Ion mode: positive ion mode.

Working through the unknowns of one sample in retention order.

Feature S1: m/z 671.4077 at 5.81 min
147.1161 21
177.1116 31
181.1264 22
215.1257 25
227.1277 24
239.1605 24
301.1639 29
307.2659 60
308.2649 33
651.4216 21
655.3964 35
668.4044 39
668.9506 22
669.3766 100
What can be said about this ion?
Small ions: 147.1161 C11H15+. No formula scored well. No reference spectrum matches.

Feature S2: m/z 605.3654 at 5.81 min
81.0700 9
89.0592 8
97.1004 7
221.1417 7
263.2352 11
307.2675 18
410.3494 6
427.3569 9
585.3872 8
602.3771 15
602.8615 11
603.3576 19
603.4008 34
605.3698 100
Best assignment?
Small ions: 97.1004 C7H13+, 89.0592 C4H9O2+, 81.0700 C6H9+. Often a marker: 89.0592 (polyethylene glycol unit); isomers are possible. No formula scored well. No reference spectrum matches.

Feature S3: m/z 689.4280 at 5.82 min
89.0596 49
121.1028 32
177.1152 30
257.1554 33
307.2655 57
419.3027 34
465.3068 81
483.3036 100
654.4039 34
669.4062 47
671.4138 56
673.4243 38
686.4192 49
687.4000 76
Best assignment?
Best ion formula, uncertain: C39H61O10+. This scan alone may not settle the call.

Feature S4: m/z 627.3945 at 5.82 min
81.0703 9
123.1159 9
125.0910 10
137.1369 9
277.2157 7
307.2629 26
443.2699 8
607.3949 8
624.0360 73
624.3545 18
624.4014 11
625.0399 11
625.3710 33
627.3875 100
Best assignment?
Small ions: 81.0703 C6H9+. No formula scored well. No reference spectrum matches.

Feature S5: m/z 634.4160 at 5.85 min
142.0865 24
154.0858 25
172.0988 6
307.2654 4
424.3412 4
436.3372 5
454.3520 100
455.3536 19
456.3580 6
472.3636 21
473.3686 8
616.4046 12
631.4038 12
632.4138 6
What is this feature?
Losses from the precursor: H2O to 616.4046, C6H10O5 to 472.3636, C6H12O6 to 454.3520. Small ions: 142.0865 C7H12NO2+. No formula scored well. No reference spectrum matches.

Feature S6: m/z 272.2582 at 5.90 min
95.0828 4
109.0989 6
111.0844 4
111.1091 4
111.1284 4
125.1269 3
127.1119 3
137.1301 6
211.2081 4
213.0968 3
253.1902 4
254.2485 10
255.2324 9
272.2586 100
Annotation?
Ion formula C16H34NO2+; adduct and structure open.

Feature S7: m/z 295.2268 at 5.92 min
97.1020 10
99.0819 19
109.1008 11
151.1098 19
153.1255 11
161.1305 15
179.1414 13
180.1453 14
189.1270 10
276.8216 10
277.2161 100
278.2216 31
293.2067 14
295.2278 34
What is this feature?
Ion formula C18H31O3+; adduct and structure open.

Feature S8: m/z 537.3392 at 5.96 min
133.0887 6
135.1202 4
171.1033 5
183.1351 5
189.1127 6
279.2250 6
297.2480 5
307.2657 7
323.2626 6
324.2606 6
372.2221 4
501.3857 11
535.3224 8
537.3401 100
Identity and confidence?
Best ion formula, uncertain: C30H49O8+. This scan alone may not settle the call.

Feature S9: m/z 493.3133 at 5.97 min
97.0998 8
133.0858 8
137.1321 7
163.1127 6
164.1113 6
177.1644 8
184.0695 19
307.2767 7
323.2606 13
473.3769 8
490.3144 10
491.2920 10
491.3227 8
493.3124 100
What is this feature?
Small ions: 137.1321 C10H17+, 133.0858 C6H13O3+. Often a marker: 133.0858 (polyethylene glycol unit); isomers are possible. No formula scored well. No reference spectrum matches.

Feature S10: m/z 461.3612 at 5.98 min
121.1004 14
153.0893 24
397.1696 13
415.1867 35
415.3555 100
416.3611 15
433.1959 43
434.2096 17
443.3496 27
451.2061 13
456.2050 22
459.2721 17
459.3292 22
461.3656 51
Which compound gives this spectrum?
Losses from the precursor: H2O to 443.3496, CH2O2 to 415.3555. Small ions: 121.1004 C9H13+. No formula scored well. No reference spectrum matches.

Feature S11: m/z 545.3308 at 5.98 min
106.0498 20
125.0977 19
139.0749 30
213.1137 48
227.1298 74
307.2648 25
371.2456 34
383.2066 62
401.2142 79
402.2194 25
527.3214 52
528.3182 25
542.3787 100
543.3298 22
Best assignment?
Best ion formula, uncertain: C28H49O10+. This scan alone may not settle the call.

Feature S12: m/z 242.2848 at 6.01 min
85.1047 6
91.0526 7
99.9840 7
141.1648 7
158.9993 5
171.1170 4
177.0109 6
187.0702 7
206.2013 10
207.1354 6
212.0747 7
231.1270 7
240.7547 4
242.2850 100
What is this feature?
Best ion formula, uncertain: C16H36N+.

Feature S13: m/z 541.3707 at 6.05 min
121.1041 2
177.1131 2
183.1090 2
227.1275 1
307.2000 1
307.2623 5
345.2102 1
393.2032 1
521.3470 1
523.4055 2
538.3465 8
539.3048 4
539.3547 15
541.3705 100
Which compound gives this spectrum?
No formula scored well. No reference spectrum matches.

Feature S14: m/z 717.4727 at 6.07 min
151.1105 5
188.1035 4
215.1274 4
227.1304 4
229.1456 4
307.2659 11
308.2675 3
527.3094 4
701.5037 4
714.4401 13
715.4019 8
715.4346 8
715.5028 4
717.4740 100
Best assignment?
No formula scored well. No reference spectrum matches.

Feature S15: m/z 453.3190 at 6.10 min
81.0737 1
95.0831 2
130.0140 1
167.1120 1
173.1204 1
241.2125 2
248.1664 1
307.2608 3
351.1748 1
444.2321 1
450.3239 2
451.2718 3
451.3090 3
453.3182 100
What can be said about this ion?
Best ion formula, uncertain: C24H46NaO6+. This scan alone may not settle the call.

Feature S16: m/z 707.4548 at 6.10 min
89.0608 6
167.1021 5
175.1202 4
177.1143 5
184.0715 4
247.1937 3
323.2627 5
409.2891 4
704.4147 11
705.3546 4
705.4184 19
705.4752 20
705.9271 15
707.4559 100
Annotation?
Best ion formula, uncertain: C34H68NaO13+. This scan alone may not settle the call.

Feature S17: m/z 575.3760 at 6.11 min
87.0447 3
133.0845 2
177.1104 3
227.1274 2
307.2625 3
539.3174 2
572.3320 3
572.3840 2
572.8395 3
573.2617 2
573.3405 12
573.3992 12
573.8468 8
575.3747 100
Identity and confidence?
Best ion formula, uncertain: C28H56NaO10+. This scan alone may not settle the call.

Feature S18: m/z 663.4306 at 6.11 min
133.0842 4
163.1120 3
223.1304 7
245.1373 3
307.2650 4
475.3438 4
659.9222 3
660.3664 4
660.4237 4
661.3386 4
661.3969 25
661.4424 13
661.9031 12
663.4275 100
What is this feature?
Best ion formula, uncertain: C32H64NaO12+. Another ion of the same compound would help confirm this.

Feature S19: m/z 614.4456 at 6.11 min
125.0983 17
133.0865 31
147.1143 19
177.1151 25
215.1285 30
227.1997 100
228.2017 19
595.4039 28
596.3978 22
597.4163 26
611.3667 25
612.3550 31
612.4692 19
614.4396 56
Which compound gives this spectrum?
Small ions: 133.0865 C6H13O3+. Often a marker: 133.0865 (polyethylene glycol unit); isomers are possible. No formula scored well. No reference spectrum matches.

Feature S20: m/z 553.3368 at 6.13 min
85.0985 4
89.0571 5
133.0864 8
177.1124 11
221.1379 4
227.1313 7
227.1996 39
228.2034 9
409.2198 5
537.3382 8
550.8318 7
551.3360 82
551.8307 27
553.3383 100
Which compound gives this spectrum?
Best ion formula, uncertain: C30H49O9+.

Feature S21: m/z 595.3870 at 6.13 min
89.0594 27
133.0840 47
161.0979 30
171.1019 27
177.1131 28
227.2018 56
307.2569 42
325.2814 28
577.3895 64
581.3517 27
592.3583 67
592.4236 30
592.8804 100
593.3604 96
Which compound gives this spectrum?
Best ion formula, uncertain: C33H55O9+. This scan alone may not settle the call.

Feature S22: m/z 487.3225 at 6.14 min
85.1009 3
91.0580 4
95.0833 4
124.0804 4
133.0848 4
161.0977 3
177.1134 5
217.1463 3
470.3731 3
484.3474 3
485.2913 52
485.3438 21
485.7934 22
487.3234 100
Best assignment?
Best ion formula, uncertain: C24H48NaO8+. Another ion of the same compound would help confirm this.

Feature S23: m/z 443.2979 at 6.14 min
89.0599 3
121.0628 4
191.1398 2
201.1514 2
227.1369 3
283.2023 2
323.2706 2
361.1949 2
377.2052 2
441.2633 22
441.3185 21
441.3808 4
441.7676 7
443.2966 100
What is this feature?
Small ions: 89.0599 C4H9O2+. No formula scored well. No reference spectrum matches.

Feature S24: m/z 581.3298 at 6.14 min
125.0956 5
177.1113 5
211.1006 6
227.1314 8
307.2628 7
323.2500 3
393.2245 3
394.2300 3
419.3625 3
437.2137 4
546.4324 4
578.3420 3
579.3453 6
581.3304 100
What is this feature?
Ion formula C29H50NaO10+; adduct and structure open. This scan alone may not settle the call.

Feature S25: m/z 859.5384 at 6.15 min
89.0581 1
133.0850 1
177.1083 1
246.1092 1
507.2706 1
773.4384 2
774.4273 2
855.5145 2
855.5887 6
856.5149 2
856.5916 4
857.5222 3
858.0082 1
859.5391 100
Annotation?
Best ion formula, uncertain: C43H80NaO15+. This scan alone may not settle the call.

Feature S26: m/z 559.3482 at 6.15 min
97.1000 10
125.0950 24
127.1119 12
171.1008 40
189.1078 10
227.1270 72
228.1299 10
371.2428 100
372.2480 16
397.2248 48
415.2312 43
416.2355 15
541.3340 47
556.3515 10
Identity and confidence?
Best ion formula, uncertain: C29H51O10+.
Peaks: 541.3340 C29H49O9+; 415.2312 C21H35O8+; 371.2428 C20H35O6+; 227.1270 C12H19O4+; 171.1008 C9H15O3+; 127.1119 C8H15O+; 125.0950 C8H13O+

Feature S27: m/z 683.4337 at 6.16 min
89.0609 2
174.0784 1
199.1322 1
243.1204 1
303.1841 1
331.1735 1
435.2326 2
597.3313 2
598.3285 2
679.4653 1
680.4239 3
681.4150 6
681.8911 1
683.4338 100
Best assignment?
Best ion formula, uncertain: C37H63O11+. This scan alone may not settle the call.

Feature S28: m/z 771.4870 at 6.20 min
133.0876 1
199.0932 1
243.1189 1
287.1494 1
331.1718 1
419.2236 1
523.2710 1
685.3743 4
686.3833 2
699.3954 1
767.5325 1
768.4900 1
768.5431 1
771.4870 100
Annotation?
Best ion formula, uncertain: C41H71O13+. This scan alone may not settle the call.

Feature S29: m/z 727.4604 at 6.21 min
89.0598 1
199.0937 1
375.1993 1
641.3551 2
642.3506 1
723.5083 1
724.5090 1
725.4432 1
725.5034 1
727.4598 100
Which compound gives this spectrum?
Best ion formula, uncertain: C39H67O12+. This scan alone may not settle the call.
